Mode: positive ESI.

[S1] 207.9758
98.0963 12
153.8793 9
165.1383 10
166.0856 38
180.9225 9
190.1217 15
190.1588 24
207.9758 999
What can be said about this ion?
Unknown. Retention 81.3 min.

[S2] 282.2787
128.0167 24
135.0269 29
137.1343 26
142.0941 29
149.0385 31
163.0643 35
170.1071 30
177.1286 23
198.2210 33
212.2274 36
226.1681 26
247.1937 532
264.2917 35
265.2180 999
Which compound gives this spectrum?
Ion formula C18H36NO+; adduct and structure open. This scan alone may not settle the call. Much of the strong signal is not assigned to this ion. Retention 81.0 min.

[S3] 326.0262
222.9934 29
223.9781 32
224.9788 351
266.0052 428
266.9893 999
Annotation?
Mass differences fit C2H4O2 to 266.0052. Formula candidates: C12H12N3O4S2+, score 0.49. Retention 80.7 min.

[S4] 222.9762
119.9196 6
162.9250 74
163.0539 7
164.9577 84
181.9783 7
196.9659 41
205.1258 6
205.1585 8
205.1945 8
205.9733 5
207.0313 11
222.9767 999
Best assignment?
Likely inorganic or metal-containing ion. (p = 0.80). Retention 81.2 min.

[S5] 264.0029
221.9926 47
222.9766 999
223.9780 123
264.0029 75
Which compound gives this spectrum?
Likely inorganic or metal-containing ion. (p = 0.80). Retention 80.9 min.

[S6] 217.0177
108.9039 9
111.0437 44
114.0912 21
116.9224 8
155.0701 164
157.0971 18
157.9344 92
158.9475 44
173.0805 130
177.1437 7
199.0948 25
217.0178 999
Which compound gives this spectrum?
No confident match or formula. Retention 80.8 min.

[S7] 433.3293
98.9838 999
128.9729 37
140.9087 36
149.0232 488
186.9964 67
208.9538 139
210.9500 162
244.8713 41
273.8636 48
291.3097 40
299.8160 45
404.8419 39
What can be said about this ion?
Tentative composition C27H45O4+. This scan alone may not settle the call. Much of the strong signal is not assigned to this ion. Retention 81.3 min.

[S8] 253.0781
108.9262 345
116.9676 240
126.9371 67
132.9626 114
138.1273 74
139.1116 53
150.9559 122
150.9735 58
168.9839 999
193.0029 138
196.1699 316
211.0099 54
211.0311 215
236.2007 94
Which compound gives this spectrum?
Mass differences fit C3H6 to 211.0311. Retention 81.3 min.

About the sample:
Organism or sample type: Homo sapiens
Instrument: LTQ Orbitrap Velos
Material: Calu-3 2B4 cells
Treatment: icMERS-CoV infection
Time: 7 hours
Method: lipidomics, positive mode
Title: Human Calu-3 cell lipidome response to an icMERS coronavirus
